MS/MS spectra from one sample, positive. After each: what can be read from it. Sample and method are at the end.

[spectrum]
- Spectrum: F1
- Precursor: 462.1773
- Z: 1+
199.0866	0.21 C12H11N2O+
228.0754	0.05
246.0869	0.11 C12H12N3O3+
426.1549	0.05 C24H20N5O3+ (2 H2O lost)
444.1659	1.00 C24H22N5O4+ (H2O lost)
462.1741	0.06 C24H24N5O5+ (precursor)
Result: Best ion formula, uncertain: C24H24N5O5+. Observed at 236 s.

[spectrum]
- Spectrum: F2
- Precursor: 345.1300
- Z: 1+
67.0528	0.04
72.0793	0.06
86.0966	0.08
87.0969	0.04
107.0847	0.04 C8H11+
121.0990	0.04
161.1344	0.07
199.1198	0.04
281.0917	0.04
291.0758	0.04
309.0853	0.34
327.0984	0.08
327.1195	1.00 C17H20NaO5+ (H2O lost)
345.1305	0.13 C17H22NaO6+ (precursor)
Result: Best ion formula, uncertain: C17H22NaO6+. Observed at 236 s.

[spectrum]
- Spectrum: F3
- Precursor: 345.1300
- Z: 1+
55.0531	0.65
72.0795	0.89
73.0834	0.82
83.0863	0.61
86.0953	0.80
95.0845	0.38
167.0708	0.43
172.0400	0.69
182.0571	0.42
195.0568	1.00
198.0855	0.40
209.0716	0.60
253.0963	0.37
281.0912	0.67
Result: Fragments with one fitting formula: 167.0708 C9H11O3+. Observed at 236 s.

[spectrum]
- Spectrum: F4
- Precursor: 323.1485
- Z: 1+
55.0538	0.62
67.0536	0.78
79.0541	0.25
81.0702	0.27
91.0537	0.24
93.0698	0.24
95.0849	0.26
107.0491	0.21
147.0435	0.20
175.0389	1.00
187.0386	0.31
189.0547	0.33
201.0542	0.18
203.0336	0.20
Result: Reads as metal adduct ion. Observed at 237 s.

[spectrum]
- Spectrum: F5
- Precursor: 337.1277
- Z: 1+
55.0533	0.29 C4H7+
81.0701	0.73 C6H9+
91.0545	0.18 C7H7+
95.0850	0.34 C7H11+
148.0527	0.18 C9H8O2+•
159.1181	0.27
163.0383	0.21 C9H7O3+
175.0377	1.00
187.0377	0.37
189.0181	0.63
189.0529	0.37
199.0394	0.24
203.0346	0.22 C11H7O4+
217.0482	0.17
Result: C17H21O7+; most likely C17H20O7 as [M+H]+. No structure assigned. Observed at 238 s.

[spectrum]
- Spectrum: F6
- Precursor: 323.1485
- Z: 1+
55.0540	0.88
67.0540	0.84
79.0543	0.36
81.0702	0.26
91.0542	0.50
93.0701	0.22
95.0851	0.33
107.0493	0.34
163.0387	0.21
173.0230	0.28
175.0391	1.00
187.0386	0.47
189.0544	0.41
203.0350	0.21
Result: Reads as metal adduct ion. Observed at 238 s.

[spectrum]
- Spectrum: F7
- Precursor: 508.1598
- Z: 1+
107.0494	1.00 C7H7O+
121.0280	0.23 C7H5O2+
128.0703	0.40 C6H10NO2+
147.0435	0.23 C9H7O2+
150.0914	0.23 C9H12NO+
229.0491	0.41 C13H9O4+
234.1121	0.45 C13H16NO3+
258.0519	0.25 C14H10O5+•
311.0916	0.46 C18H15O5+
331.1333	0.20 C22H19O3+
359.1273	0.29 C23H19O4+
387.1224	0.55 C24H19O5+
405.1326	0.47 C24H21O6+
433.1276	0.58 C25H21O7+ (C2H5NO2 lost)
Result: Best ion formula, uncertain: C27H26NO9+. Observed at 238 s.

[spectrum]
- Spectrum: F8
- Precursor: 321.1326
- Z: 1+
43.0179	1.00 C2H3O+
67.0553	0.32
79.0545	0.32 C6H7+
91.0538	0.77 C7H7+
105.0702	0.36 C8H9+
128.0618	0.30 C10H8+•
129.0695	0.31 C10H9+
131.0851	0.32 C10H11+
163.0386	0.40 C9H7O3+
171.0806	0.31 C12H11O+
175.0383	0.65 C10H7O3+
187.0401	0.46
189.0561	0.39
227.0705	0.40 C14H11O3+ (C3H10O3 lost)
Result: Best ion formula, uncertain: C17H21O6+. Observed at 239 s.

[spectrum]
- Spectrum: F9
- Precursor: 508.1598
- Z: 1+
107.0491	1.00 C7H7O+
121.0281	0.19 C7H5O2+
128.0703	0.45 C6H10NO2+
147.0445	0.23 C9H7O2+
229.0497	0.54 C13H9O4+
234.1125	0.35 C13H16NO3+
258.0514	0.27 C14H10O5+•
283.0971	0.23 C17H15O4+
311.0917	0.46 C18H15O5+
331.1316	0.20 C22H19O3+
359.1272	0.39 C23H19O4+
387.1226	0.53 C24H19O5+
405.1328	0.58 C24H21O6+
433.1279	0.64 C25H21O7+ (C2H5NO2 lost)
Result: Best ion formula, uncertain: C27H26NO9+. Observed at 239 s.

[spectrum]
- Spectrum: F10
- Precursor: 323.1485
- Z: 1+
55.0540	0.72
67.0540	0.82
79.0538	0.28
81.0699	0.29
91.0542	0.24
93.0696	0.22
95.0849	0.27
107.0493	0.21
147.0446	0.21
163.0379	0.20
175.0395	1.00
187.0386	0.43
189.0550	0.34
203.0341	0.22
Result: Reads as metal adduct ion. Observed at 240 s.

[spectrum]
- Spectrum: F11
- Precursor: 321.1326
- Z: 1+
43.0178	1.00 C2H3O+
67.0549	0.19 C5H7+
79.0538	0.15 C6H7+
91.0538	0.35 C7H7+
93.0697	0.21 C7H9+
105.0688	0.15 C8H9+
117.0706	0.15 C9H9+
147.0442	0.18 C9H7O2+
159.0798	0.17 C11H11O+
163.0393	0.16 C9H7O3+
173.0215	0.15
174.0315	0.24 C10H6O3+•
175.0374	0.26
227.0699	0.17 C14H11O3+ (C3H10O3 lost)
Result: C17H21O6+; most likely C17H20O6 as [M+H]+. No structure assigned. Observed at 240 s.

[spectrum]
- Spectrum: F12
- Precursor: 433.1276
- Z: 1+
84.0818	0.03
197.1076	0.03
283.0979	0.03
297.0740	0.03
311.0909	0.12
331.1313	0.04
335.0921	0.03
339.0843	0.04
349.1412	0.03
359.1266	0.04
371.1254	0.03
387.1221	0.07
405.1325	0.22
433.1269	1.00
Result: Losses from the precursor: CO to 405.1325, CH2O2 to 387.1221, C2H2O3 to 359.1266. Observed at 241 s.

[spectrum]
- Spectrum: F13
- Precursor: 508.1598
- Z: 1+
107.0494	1.00 C7H7O+
121.0276	0.26 C7H5O2+
128.0703	0.46 C6H10NO2+
229.0497	0.78 C13H9O4+
234.1119	0.32 C13H16NO3+
258.0525	0.27 C14H10O5+•
283.0966	0.29 C17H15O4+
311.0915	0.52 C18H15O5+
331.1323	0.27 C22H19O3+
349.1434	0.30 C22H21O4+
359.1273	0.41 C23H19O4+
387.1226	0.65 C24H19O5+
405.1335	0.51 C24H21O6+
433.1276	0.72 C25H21O7+ (C2H5NO2 lost)
Result: Best ion formula, uncertain: C27H26NO9+. Observed at 242 s.

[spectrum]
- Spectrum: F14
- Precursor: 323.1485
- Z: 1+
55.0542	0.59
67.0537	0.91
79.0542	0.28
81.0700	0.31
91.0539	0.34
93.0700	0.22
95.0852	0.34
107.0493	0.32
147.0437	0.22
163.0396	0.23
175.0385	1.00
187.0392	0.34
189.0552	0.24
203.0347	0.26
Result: Reads as metal adduct ion. Observed at 242 s.

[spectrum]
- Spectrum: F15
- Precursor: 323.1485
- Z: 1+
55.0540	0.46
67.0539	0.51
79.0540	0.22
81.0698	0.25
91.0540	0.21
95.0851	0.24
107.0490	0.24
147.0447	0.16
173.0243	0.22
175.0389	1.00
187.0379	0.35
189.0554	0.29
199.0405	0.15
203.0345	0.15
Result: Reads as metal adduct ion. Observed at 243 s.

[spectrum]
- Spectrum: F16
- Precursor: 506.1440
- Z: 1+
150.0912	0.12 C9H12NO+
176.0665	0.02
232.0993	0.01
234.1067	0.01
243.0697	0.01
301.0677	0.01
356.1118	0.10 C19H18NO6+
357.1181	0.02
373.1322	0.01
382.0779	0.01
431.1132	0.09 C25H19O7+ (C2H5NO2 lost)
462.1537	0.02 C26H24NO7+ (CO2 lost)
478.1559	0.01
506.1444	1.00 C27H24NO9+ (precursor)
Result: Best ion formula, uncertain: C27H24NO9+. Observed at 244 s.

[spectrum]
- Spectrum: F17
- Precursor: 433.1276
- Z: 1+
145.0610	0.05
225.0909	0.06 C15H13O2+
283.0889	0.05
291.0584	0.06
299.0550	0.05 C16H11O6+
299.0887	0.05
311.0925	0.06 C18H15O5+
329.0683	0.08
373.1055	0.05 C23H17O5+ (C2H4O2 lost)
379.1516	0.06
387.1201	0.10
405.1346	0.44 C24H21O6+ (CO lost)
418.1071	0.05
433.1271	1.00 C25H21O7+ (precursor)
Result: Best ion formula, uncertain: C25H21O7+. Observed at 244 s.

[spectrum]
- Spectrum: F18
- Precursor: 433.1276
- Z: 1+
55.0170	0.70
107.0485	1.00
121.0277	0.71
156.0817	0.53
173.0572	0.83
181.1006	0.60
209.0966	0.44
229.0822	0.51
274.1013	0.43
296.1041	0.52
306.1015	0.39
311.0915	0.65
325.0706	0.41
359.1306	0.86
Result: Best ion formula, uncertain: C25H21O7+. This scan alone may not settle the call. Observed at 245 s.

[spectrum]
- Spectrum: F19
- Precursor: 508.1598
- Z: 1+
107.0491	1.00 C7H7O+
121.0278	0.22 C7H5O2+
128.0704	0.48 C6H10NO2+
147.0440	0.21 C9H7O2+
150.0907	0.25 C9H12NO+
229.0492	0.42 C13H9O4+
234.1132	0.23 C13H16NO3+
258.0528	0.27 C14H10O5+•
283.0954	0.29 C17H15O4+
311.0915	0.50 C18H15O5+
359.1291	0.31 C23H19O4+
387.1215	0.52 C24H19O5+
405.1344	0.69 C24H21O6+
433.1265	0.54 C25H21O7+ (C2H5NO2 lost)
Result: Best ion formula, uncertain: C27H26NO9+. Observed at 245 s.

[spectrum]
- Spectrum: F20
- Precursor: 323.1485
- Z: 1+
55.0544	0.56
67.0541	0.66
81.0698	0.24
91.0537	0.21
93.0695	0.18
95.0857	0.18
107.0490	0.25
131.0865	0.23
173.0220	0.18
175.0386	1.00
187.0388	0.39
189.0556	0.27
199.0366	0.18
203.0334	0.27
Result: Reads as metal adduct ion. Observed at 245 s.

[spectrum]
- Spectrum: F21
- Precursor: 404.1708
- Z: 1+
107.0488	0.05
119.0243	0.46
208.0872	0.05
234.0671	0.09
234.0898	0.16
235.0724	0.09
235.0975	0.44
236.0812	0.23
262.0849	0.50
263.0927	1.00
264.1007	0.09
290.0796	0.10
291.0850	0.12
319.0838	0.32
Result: Unknown. Observed at 246 s.

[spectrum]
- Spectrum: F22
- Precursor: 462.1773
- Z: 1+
144.0806	0.04
171.0921	1.00 C11H11N2+
199.0869	0.25 C12H11N2O+
228.0766	0.11 C12H10N3O2+
Result: Best ion formula, uncertain: C24H24N5O5+. Likely class: Diazanaphthalenes. Observed at 246 s.

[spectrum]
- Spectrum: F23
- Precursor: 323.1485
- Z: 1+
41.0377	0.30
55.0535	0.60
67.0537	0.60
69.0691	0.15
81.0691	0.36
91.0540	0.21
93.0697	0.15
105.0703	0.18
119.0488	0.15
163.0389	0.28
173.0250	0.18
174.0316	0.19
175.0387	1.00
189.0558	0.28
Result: Reads as metal adduct ion. Observed at 248 s.

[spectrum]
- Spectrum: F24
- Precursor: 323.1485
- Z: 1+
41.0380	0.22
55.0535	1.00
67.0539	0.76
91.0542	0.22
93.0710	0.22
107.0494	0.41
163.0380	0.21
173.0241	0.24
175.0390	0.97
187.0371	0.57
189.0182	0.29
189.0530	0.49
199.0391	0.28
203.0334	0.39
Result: Reads as metal adduct ion. Observed at 251 s.

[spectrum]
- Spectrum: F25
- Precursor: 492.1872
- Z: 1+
144.0797	0.04
168.0806	0.06 C12H10N+
183.0914	0.05 C12H11N2+
185.0703	0.06 C11H9N2O+
185.1074	1.00 C12H13N2+
198.0657	0.04
199.0862	0.26 C12H11N2O+
201.1022	0.10 C12H13N2O+
213.1018	0.27 C13H13N2O+
226.0599	0.12 C12H8N3O2+
228.0752	0.16
229.0964	0.14 C13H13N2O2+
244.0718	0.12 C12H10N3O3+
Result: Composition C25H26N5O6+; not identified further. This scan alone may not settle the call. Observed at 252 s.

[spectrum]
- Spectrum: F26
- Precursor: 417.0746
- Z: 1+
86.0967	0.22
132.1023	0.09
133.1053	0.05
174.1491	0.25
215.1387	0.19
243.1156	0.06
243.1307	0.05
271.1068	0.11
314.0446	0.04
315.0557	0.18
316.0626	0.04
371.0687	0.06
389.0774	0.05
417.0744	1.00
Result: Losses from the precursor: CH2O2 to 371.0687. Fragments with one fitting formula: 174.1491 C9H20NO2+, 132.1023 C6H14NO2+, 86.0967 C5H12N+. Possible markers: 86.0967 (leucine or isoleucine immonium). Observed at 253 s.

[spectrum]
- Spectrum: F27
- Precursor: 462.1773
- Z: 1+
144.0803	0.03
154.0637	0.03
171.0917	1.00 C11H11N2+
185.1072	0.10 C12H13N2+
199.0865	0.25 C12H11N2O+
228.0761	0.10 C12H10N3O2+
Result: Best ion formula, uncertain: C24H24N5O5+. Observed at 253 s.

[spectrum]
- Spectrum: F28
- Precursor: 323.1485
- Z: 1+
95.0864	0.01
193.0490	0.06 C10H9O4+
207.0628	0.02
259.1306	0.04
261.1468	0.02
269.1173	0.06 C17H17O3+ (3 H2O lost)
287.1269	0.44 C17H19O4+ (2 H2O lost)
305.1370	0.36 C17H21O5+ (H2O lost)
323.1483	1.00 C17H23O6+ (precursor)
Result: C17H23O6+; most likely C17H22O6 as [M+H]+. No structure assigned. Observed at 253 s.

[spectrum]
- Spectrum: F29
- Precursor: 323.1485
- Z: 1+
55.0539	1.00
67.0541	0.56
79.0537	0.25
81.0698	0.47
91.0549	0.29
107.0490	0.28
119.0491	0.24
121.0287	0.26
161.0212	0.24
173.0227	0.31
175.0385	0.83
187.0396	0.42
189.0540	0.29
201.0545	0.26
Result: Reads as metal adduct ion. Observed at 253 s.

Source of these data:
Species: Penicillium atrosanguineum
Acquired on: 6545 Q-TOF LC/MS
Preparation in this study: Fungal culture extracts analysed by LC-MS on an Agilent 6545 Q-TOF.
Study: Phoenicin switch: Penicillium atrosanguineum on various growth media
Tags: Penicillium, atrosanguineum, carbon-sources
